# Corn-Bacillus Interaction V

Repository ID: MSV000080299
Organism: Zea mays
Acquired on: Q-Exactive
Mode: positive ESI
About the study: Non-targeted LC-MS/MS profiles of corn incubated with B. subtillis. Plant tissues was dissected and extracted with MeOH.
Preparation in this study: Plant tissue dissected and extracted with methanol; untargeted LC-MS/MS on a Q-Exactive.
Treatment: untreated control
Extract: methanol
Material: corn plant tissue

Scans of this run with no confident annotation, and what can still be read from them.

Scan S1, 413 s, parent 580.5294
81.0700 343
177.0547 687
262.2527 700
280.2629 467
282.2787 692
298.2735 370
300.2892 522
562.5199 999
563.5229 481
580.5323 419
C36H70NO4+; most likely C36H69NO4 as [M+H]+. No structure assigned. (p = 0.96).
Peak assignments: 81.0700 C6H9+ | 262.2527 C18H32N+ | 280.2629 C18H34NO+ | 282.2787 C18H36NO+ | 298.2735 C18H36NO2+ | 300.2892 C18H38NO2+ | 562.5199 C36H68NO3+ loss of H2O | 580.5323 precursor

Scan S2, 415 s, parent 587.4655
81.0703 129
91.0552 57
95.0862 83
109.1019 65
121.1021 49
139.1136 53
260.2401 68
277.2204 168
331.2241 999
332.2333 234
Small ions: 109.1019 C8H13+, 95.0862 C7H11+, 91.0552 C7H7+, 81.0703 C6H9+.

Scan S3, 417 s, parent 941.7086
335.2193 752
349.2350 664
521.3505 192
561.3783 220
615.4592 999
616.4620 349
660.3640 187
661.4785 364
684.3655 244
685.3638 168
Unassigned.

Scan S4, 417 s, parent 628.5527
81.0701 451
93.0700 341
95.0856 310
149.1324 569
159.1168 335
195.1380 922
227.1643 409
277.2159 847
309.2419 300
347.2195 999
Small ions: 159.1168 C12H15+, 149.1324 C11H17+, 95.0856 C7H11+, 93.0700 C7H9+, 81.0701 C6H9+.

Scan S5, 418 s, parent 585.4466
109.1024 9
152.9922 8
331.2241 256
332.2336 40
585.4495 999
Tentative composition C35H62NaO5+.
Peak assignments: 331.2241 C19H32NaO3+ | 585.4495 precursor

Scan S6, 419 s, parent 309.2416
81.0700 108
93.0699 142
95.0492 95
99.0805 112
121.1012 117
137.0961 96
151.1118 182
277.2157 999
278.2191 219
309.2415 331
Likely the lipid FA 18:3;O methyl ester (C19H32O3, [M+H]+). (p = 0.72).
Peak assignments: 81.0700 C6H9+ | 93.0699 C7H9+ | 95.0492 C6H7O+ | 99.0805 C6H11O+ | 121.1012 C9H13+ | 137.0961 C9H13O+ | 151.1118 C10H15O+ | 277.2157 C18H29O2+ loss of CH4O | 309.2415 precursor

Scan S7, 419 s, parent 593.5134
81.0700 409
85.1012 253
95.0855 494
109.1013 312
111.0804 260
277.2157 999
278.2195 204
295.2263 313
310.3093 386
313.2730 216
Tentative formulas, best first: C37H69O5+ (78% of fragment height). Small ions: 109.1013 C8H13+, 95.0855 C7H11+, 85.1012 C6H13+, 81.0700 C6H9+.
